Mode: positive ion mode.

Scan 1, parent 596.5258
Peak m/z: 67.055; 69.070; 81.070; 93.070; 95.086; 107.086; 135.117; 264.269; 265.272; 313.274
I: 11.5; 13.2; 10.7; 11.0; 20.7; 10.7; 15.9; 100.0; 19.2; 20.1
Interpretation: C36H70NO5+; most likely C36H69NO5 as [M+H]+. No structure assigned. Likely class: Sphingolipids. Estimated probability 0.93. Retention 7.8 min.
Ranked candidates for C36H69NO5 [M+H]+: CCCCCCCCCCCCCC=CC(O)C(CO)NC(=O)CCCCCCCCCCCCCCCOC(C)=O 8%; CCCCCCCCCCCCCC=CC(O)C(COC(C)=O)NC(=O)C(O)CCCCCCCCCCCCCC (in silico) 4%; other 88%
Fragment ions: m/z 67.055 C5H7+; m/z 69.070 C5H9+; m/z 81.070 C6H9+; m/z 93.070 C7H9+; m/z 95.086 C7H11+; m/z 107.086 C8H11+; m/z 135.117 C10H15+; m/z 264.269 C18H34N+; m/z 313.274 C19H37O3+

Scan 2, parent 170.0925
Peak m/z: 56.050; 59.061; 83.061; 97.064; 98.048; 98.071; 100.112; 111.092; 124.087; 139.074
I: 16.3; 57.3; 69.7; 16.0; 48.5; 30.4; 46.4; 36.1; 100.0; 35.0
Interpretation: C7H12N3O2+; most likely C7H11N3O2 as [M+H]+. No structure assigned. Estimated probability 0.76. Retention 7.8 min.
Fragment ions: m/z 56.050 C3H6N+; m/z 59.061 C2H7N2+; m/z 83.061 C4H7N2+ (loss of C3H5NO2); m/z 98.071 C4H8N3+ (loss of C3H4O2); m/z 111.092 C6H11N2+ (loss of CHNO2); m/z 124.087 C6H10N3+ (loss of CH2O2); m/z 139.074 C6H9N3O+•

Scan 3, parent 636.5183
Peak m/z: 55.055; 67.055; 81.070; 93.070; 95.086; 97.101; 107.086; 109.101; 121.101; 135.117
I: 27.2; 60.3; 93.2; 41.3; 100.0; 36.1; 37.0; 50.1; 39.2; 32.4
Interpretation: C38H70NO6+; most likely C38H66O6 as [M+NH4]+. No structure assigned. Estimated probability 0.84. Retention 7.8 min.
Fragment ions: m/z 55.055 C4H7+; m/z 67.055 C5H7+; m/z 81.070 C6H9+; m/z 93.070 C7H9+; m/z 95.086 C7H11+; m/z 97.101 C7H13+; m/z 107.086 C8H11+; m/z 109.101 C8H13+; m/z 135.117 C10H15+

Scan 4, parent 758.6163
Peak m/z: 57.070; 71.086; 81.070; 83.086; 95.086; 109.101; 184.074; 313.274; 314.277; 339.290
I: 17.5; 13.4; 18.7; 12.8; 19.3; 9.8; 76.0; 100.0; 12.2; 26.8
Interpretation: Low-mass fragments fit 109.101 C8H13+, 95.086 C7H11+, 83.086 C6H11+, 81.070 C6H9+, 71.086 C5H11+, 57.070 C4H9+. Formula: undetermined. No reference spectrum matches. Retention 7.8 min.

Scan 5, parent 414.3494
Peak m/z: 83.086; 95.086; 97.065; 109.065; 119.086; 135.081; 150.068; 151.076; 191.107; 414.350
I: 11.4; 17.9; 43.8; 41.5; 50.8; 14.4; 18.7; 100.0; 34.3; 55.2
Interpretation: Low-mass fragments fit 151.076 C9H11O2+, 135.081 C9H11O+, 119.086 C9H11+, 109.065 C7H9O+, 97.065 C6H9O+, 95.086 C7H11+, 83.086 C6H11+. Formula: undetermined. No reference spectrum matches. Retention 7.9 min.

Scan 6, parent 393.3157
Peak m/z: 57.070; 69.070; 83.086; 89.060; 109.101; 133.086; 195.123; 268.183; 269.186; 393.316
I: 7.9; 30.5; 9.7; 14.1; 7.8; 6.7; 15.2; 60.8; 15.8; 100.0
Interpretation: [M+H]+ of C28H40O; best candidate, uncertain: Ergosta-4,6,8(14),22-tetraen-3-one, CC(C)C(C)C=CC(C)C1CCC2=C3C=CC4=CC(=O)CCC4(C)C3CCC21C. Estimated probability 0.65. Retention 7.9 min.
Ranked candidates for C28H40O [M+H]+: Ergosta-4,6,8(14),22-tetraen-3-one, CC(C)C(C)C=CC(C)C1CCC2=C3C=CC4=CC(=O)CCC4(C)C3CCC21C 65%; other 35%
Fragment ions: m/z 57.070 C4H9+; m/z 69.070 C5H9+; m/z 83.086 C6H11+; m/z 109.101 C8H13+; m/z 268.183 C19H24O+•; m/z 393.316 C28H41O+ precursor

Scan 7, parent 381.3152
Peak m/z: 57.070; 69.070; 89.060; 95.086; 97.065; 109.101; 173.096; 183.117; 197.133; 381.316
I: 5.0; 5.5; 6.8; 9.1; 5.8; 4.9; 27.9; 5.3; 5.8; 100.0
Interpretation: Tentative composition C27H41O+. Estimated probability 0.68. Retention 7.9 min.
Ranked candidates: Calcitriol, C=C1C(=CC=C2CCCC3(C)C2CCC3C(C)CCCC(C)(C)O)CC(O)CC1O as [M+H-2H2O]+ 25%; Secalciferol, C=C1CCC(O)CC1=CC=C1CCCC2(C)C1CCC2C(C)CCC(O)C(C)(C)O as [M+H-2H2O]+ 10%; CC(C)CCCC(C)C1CCC2C3CCC4=CC(=O)C=CC4(C)C3=CCC12C as [M+H]+ 8%; Tacalcitol, C=C1C(=CC=C2CCCC3(C)C2CCC3C(C)CCC(O)C(C)C)CC(O)CC1O as [M+H-2H2O]+ 5%; 1alpha,25-Dihydroxy-previtamin D3, CC1=C(C=CC2=CCCC3(C)C2CCC3C(C)CCCC(C)(C)O)CC(O)CC1O as [M+H-2H2O]+ 3%; other 49%
Fragment ions: m/z 57.070 C4H9+; m/z 69.070 C5H9+; m/z 95.086 C7H11+; m/z 97.065 C6H9O+; m/z 109.101 C8H13+; m/z 173.096 C12H13O+; m/z 183.117 C14H15+; m/z 197.133 C15H17+; m/z 381.316 C27H41O+ precursor

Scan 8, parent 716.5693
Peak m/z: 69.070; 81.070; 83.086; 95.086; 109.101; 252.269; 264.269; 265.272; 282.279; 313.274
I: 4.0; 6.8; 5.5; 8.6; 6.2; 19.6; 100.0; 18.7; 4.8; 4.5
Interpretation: Likely the lipid HexCer 34:1;O3 (C40H77NO9, [M+H]+). Estimated probability 0.71. Retention 7.9 min.
Fragment ions: m/z 69.070 C5H9+; m/z 81.070 C6H9+; m/z 83.086 C6H11+; m/z 95.086 C7H11+; m/z 109.101 C8H13+; m/z 252.269 C17H34N+; m/z 264.269 C18H34N+; m/z 282.279 C18H36NO+; m/z 313.274 C19H37O3+

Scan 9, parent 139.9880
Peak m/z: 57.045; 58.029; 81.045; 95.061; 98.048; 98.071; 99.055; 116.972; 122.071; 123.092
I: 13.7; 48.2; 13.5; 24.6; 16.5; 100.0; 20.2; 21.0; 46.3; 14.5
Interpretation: Formula: undetermined. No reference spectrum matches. Retention 7.9 min.

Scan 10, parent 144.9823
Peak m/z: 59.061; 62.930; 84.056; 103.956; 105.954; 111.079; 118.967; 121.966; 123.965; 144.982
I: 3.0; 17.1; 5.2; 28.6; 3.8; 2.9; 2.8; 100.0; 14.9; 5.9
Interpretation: Reads as inorganic or metal-containing ion. Estimated probability 0.80. Retention 7.9 min.

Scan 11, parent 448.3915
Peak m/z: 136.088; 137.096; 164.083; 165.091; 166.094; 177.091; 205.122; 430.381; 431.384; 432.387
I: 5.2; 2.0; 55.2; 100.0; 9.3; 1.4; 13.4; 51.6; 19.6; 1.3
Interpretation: Precursor loses H2O to 430.381. Low-mass fragments fit 165.091 C10H13O2+. Formula candidates: C25H55NO3P+ 0.13; C27H50N3O2+ 0.11. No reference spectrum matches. Retention 7.9 min.

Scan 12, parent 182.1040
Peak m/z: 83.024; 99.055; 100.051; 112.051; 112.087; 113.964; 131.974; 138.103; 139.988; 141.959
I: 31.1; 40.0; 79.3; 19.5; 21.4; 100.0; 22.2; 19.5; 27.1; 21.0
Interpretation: Tentative composition C7H12N5O+. Estimated probability 0.59. Retention 7.9 min.
Fragment ions: m/z 83.024 C3H3N2O+ (loss of C4H9N3); m/z 99.055 C4H7N2O+ (loss of C3H5N3); m/z 100.051 C3H6N3O+ (loss of C4H6N2); m/z 112.051 C4H6N3O+ (loss of C3H6N2); m/z 112.087 C5H10N3+ (loss of C2H2N2O)

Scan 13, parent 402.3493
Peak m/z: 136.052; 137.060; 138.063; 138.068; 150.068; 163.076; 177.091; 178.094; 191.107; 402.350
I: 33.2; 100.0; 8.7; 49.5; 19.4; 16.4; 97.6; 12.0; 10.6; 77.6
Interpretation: Low-mass fragments fit 137.060 C8H9O2+. Formula: undetermined. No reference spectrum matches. Retention 8.0 min.

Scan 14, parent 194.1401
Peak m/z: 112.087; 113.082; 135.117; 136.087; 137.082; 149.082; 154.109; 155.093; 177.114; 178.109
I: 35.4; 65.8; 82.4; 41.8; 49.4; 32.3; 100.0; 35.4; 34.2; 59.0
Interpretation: Tentative composition C9H16N5+. Estimated probability 0.57. Retention 8.0 min.
Fragment ions: m/z 112.087 C5H10N3+ (loss of C4H6N2); m/z 113.082 C4H9N4+ (loss of C5H7N); m/z 136.087 C7H10N3+ (loss of C2H6N2); m/z 137.082 C6H9N4+ (loss of C3H7N); m/z 149.082 C7H9N4+ (loss of C2H7N); m/z 154.109 C6H12N5+ (loss of C3H4); m/z 178.109 C8H12N5+ (loss of CH4)

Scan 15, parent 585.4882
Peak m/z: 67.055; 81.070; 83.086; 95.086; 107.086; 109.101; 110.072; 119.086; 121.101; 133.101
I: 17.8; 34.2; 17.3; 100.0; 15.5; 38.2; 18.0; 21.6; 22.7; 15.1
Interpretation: Tentative composition C38H65O4+. Estimated probability 0.86. Retention 8.0 min.
Fragment ions: m/z 67.055 C5H7+; m/z 81.070 C6H9+; m/z 83.086 C6H11+; m/z 95.086 C7H11+; m/z 107.086 C8H11+; m/z 109.101 C8H13+; m/z 119.086 C9H11+; m/z 133.101 C10H13+

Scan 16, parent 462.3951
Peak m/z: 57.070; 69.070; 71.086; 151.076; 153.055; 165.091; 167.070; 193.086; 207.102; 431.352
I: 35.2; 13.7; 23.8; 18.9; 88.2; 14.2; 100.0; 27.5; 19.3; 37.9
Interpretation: Tentative composition C29H52NO3+. Estimated probability 0.75. Retention 8.0 min.
Fragment ions: m/z 57.070 C4H9+; m/z 69.070 C5H9+; m/z 71.086 C5H11+; m/z 151.076 C9H11O2+; m/z 153.055 C8H9O3+; m/z 165.091 C10H13O2+; m/z 167.070 C9H11O3+; m/z 193.086 C11H13O3+; m/z 207.102 C12H15O3+; m/z 431.352 C28H47O3+ (loss of CH5N)

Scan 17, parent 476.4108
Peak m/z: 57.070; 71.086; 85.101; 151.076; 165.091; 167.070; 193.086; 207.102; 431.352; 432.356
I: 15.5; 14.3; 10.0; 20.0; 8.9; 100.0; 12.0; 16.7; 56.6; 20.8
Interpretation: Tentative composition C30H54NO3+. This spectrum alone may not be enough to confirm it. Estimated probability 0.76. Retention 8.0 min.
Fragment ions: m/z 57.070 C4H9+; m/z 71.086 C5H11+; m/z 85.101 C6H13+; m/z 151.076 C9H11O2+; m/z 165.091 C10H13O2+; m/z 167.070 C9H11O3+; m/z 193.086 C11H13O3+; m/z 207.102 C12H15O3+; m/z 431.352 C28H47O3+ (loss of C2H7N)

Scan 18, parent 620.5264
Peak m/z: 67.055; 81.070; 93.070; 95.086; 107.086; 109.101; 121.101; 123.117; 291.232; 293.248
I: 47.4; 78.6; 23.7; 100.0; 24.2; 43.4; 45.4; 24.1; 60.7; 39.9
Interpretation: Tentative composition C38H70NO5+. Retention 8.0 min.
Fragment ions: m/z 67.055 C5H7+; m/z 81.070 C6H9+; m/z 93.070 C7H9+; m/z 95.086 C7H11+; m/z 107.086 C8H11+; m/z 109.101 C8H13+; m/z 123.117 C9H15+; m/z 291.232 C19H31O2+; m/z 293.248 C19H33O2+

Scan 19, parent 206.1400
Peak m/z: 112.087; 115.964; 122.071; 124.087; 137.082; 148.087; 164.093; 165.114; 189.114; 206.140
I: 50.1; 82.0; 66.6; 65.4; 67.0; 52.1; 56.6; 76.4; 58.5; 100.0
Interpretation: Tentative composition C10H16N5+. Estimated probability 0.68. Retention 8.0 min.
Fragment ions: m/z 112.087 C5H10N3+ (loss of C5H6N2); m/z 122.071 C6H8N3+ (loss of C4H8N2); m/z 124.087 C6H10N3+ (loss of C4H6N2); m/z 137.082 C6H9N4+ (loss of C4H7N); m/z 148.087 C8H10N3+ (loss of C2H6N2); m/z 164.093 C7H10N5+ (loss of C3H6); m/z 165.114 C8H13N4+ (loss of C2H3N); m/z 189.114 C10H13N4+ (loss of NH3); m/z 206.140 C10H16N5+ precursor

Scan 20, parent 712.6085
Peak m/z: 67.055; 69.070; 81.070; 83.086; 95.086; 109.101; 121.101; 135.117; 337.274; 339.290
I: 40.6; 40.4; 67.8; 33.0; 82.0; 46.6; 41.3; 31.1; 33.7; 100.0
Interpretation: C42H82NO7+; most likely C42H78O7 as [M+NH4]+. No structure assigned. Estimated probability 0.76. Retention 8.0 min.
Ranked candidates for C42H78O7 [M+NH4]+: CCCCCCCCC=CCCCCCCCC(=O)OCC(CO)OC(CO)COC(=O)CCCCCCCC=CCCCCCCCC 7%; CCCCCCCCC=CCCCCCCCC(=O)OCC(O)COCC(O)COC(=O)CCCCCCCC=CCCCCCCCC 6%; other 87%
Fragment ions: m/z 67.055 C5H7+; m/z 69.070 C5H9+; m/z 81.070 C6H9+; m/z 83.086 C6H11+; m/z 95.086 C7H11+; m/z 109.101 C8H13+; m/z 135.117 C10H15+; m/z 337.274 C21H37O3+; m/z 339.290 C21H39O3+

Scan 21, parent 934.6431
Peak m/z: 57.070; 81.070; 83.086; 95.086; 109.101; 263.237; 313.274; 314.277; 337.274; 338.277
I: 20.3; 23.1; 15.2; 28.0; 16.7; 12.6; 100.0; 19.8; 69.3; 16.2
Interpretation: Low-mass fragments fit 109.101 C8H13+, 95.086 C7H11+, 83.086 C6H11+, 81.070 C6H9+, 57.070 C4H9+. Formula: undetermined. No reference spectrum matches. Retention 8.0 min.

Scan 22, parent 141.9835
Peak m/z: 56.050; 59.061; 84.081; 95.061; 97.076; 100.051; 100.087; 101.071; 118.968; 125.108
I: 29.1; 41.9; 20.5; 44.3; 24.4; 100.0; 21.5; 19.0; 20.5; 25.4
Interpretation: Formula: undetermined. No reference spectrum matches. Retention 8.1 min.

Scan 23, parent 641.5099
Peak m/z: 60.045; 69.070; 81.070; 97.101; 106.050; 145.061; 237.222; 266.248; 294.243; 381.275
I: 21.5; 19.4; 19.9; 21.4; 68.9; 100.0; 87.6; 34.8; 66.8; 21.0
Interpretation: C36H69N2O7+; most likely C36H68N2O7 as [M+H]+. No structure assigned. Estimated probability 0.98. Retention 8.1 min.
Ranked candidates for C36H68N2O7 [M+H]+: CC(C)CCCCCCCCCCCC(=O)OC(CCCCCCCCCCC(C)C)CC(=O)NCC(=O)NC(CO)C(=O)O 10%; Topostin D (D640), CCCCCCCCCCCCCC(CC(=O)NCC(=O)NC(CO)C(=O)O)OC(=O)CCCCCCCCCCCC(C)C 8%; other 82%
Fragment ions: m/z 60.045 C2H6NO+; m/z 69.070 C5H9+; m/z 81.070 C6H9+; m/z 97.101 C7H13+; m/z 106.050 C3H8NO3+; m/z 145.061 C5H9N2O3+; m/z 237.222 C16H29O+; m/z 266.248 C17H32NO+; m/z 294.243 C18H32NO2+; m/z 381.275 C21H37N2O4+

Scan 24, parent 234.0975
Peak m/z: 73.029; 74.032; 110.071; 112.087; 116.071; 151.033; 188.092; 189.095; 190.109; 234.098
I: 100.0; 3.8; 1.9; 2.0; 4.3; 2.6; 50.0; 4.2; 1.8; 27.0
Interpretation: Tentative composition C9H16NO6+. This spectrum alone may not be enough to confirm it. Estimated probability 0.83. Retention 8.1 min.
Ranked candidates for C9H15NO6 [M+H]+: 2-[bis(2-formyloxyethyl)amino]ethyl formate, O=COCCN(CCOC=O)CCOC=O 30%; 3-[bis(2-formyloxyethyl)amino]propanoic acid, O=COCCN(CCOC=O)CCC(=O)O 4%; 3-[bis(2-carboxyethyl)amino]propanoic acid, O=C(O)CCN(CCC(=O)O)CCC(=O)O 3%; other 63%
Fragment ions: m/z 73.029 C3H5O2+; m/z 116.071 C5H10NO2+; m/z 188.092 C8H14NO4+ (loss of CH2O2); m/z 234.098 C9H16NO6+ precursor

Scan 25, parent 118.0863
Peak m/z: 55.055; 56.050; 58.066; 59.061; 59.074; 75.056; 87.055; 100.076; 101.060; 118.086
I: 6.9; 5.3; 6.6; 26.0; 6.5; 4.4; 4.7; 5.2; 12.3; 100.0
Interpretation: Composition C5H12NO2+; not identified further. Estimated probability 1.00. Retention 8.1 min.
Fragment ions: m/z 55.055 C4H7+ (loss of CH5NO2); m/z 56.050 C3H6N+ (loss of C2H6O2); m/z 58.066 C3H8N+ (loss of C2H4O2); m/z 100.076 C5H10NO+ (loss of H2O); m/z 101.060 C5H9O2+ (loss of NH3); m/z 118.086 C5H12NO2+ precursor

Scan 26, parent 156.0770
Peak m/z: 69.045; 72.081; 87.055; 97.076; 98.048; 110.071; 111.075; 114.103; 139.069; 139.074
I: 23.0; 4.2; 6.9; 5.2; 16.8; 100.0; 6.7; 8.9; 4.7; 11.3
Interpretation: [M+H]+ of C6H9N3O2, probably histidine, NC(Cc1c[nH]cn1)C(=O)O. Estimated probability 0.77. Retention 8.1 min.
Ranked candidates for C6H9N3O2 [M+H]+: histidine, NC(Cc1c[nH]cn1)C(=O)O 77%; other 23%
Fragment ions: m/z 69.045 C3H5N2+ (loss of C3H5NO2); m/z 72.081 C4H10N+ (loss of C2N2O2); m/z 87.055 C3H7N2O+ (loss of C3H3NO); m/z 97.076 C5H9N2+ (loss of CHNO2); m/z 110.071 C5H8N3+ histidine immonium; m/z 139.074 C6H9N3O+•

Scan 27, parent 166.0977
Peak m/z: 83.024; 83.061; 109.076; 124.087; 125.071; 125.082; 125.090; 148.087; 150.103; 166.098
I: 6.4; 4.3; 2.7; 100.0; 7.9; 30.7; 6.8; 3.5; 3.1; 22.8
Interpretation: C8H12N3O+; most likely C8H11N3O as [M+H]+. No structure assigned. Estimated probability 0.90. Retention 8.1 min.
Ranked candidates for C8H11N3O [M+H]+: N-(2,5-dimethylpyrimidin-4-yl)acetamide, CC(=O)Nc1nc(C)ncc1C (in silico) 9%; CC(=O)Nc1cnc(C)nc1C (in silico) 4%; CC(=O)Nc1nc(C)cnc1C (in silico) 4%; other 83%
Fragment ions: m/z 83.024 C3H3N2O+ (loss of C5H9N); m/z 83.061 C4H7N2+ (loss of C4H5NO); m/z 124.087 C6H10N3+ (loss of C2H2O); m/z 125.071 C6H9N2O+ (loss of C2H3N); m/z 166.098 C8H12N3O+ precursor

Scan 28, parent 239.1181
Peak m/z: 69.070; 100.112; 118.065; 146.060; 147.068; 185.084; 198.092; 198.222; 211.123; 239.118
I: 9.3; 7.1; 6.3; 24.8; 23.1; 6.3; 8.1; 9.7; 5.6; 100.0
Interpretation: Tentative composition C15H15N2O+. A better scan would help confirm this. Estimated probability 0.70. Retention 8.1 min.
Fragment ions: m/z 69.070 C5H9+; m/z 118.065 C8H8N+; m/z 146.060 C9H8NO+ (loss of C6H7N); m/z 147.068 C9H9NO+•; m/z 185.084 C12H11NO+•; m/z 198.092 C13H12NO+ (loss of C2H3N); m/z 211.123 C14H15N2+ (loss of CO); m/z 239.118 C15H15N2O+ precursor

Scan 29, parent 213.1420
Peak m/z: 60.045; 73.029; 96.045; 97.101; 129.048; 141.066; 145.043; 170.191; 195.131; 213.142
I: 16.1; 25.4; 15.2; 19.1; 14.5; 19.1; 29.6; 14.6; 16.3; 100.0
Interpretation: Precursor loses H2O to 195.131. Low-mass fragments fit 97.101 C7H13+. Formula: undetermined. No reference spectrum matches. Retention 8.1 min.

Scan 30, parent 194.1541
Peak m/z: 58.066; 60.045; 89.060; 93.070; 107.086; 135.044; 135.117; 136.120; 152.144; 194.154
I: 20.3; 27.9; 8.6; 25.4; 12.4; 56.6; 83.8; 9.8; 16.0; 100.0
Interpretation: C12H20NO+; most likely C12H19NO as [M+H]+. No structure assigned. Estimated probability 0.85. Retention 8.2 min.
Ranked candidates for C12H19NO [M+H]+: N-(1-adamantyl)acetamide, CC(=O)NC12CC3CC(CC(C3)C1)C2 6%; N-(4,7,7-trimethyl-3-bicyclo[4.1.0]hept-4-enyl)acetamide, CC(=O)NC1CC2C(C=C1C)C2(C)C 4%; other 90%
Fragment ions: m/z 58.066 C3H8N+; m/z 60.045 C2H6NO+; m/z 93.070 C7H9+; m/z 107.086 C8H11+ (loss of C4H9NO); m/z 135.117 C10H15+ (loss of C2H5NO); m/z 152.144 C10H18N+ (loss of C2H2O); m/z 194.154 C12H20NO+ precursor

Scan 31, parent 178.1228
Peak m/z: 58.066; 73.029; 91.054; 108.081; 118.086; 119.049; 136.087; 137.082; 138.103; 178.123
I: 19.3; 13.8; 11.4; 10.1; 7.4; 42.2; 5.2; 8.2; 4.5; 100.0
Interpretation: C11H16NO+; most likely C11H15NO as [M+H]+. No structure assigned. Estimated probability 0.87. Retention 8.2 min.
Fragment ions: m/z 58.066 C3H8N+; m/z 91.054 C7H7+ (loss of C4H9NO); m/z 108.081 C7H10N+ (loss of C4H6O); m/z 119.049 C8H7O+ (loss of C3H9N); m/z 178.123 C11H16NO+ precursor

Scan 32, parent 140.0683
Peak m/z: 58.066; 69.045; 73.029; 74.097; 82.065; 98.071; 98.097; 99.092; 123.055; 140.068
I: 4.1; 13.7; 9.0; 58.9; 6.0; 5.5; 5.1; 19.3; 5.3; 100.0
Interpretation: Composition C5H11NNaO2+; not identified further. This ion alone may not settle the call. Retention 8.2 min.

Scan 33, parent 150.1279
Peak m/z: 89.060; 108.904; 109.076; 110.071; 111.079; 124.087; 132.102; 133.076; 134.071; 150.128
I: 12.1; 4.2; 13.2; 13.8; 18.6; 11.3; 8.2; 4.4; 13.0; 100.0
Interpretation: Tentative composition C10H16N+. Retention 8.2 min.

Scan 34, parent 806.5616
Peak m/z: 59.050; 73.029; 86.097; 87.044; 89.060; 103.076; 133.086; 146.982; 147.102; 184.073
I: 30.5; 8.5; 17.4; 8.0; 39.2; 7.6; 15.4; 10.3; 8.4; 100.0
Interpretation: Low-mass fragments fit 147.102 C7H15O3+, 133.086 C6H13O3+, 103.076 C5H11O2+, 89.060 C4H9O2+, 87.044 C4H7O2+, 86.097 C5H12N+, 73.029 C3H5O2+, 59.050 C3H7O+. Formula: undetermined. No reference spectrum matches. Retention 8.2 min.

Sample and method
Species: Mus musculus
Acquired on: Q Exactive
Method: C18 positive mode DDA Q Exactive
Material: feces
Study: Maternal Infant Mouse Antibiotics
Tags: antibiotics, milk
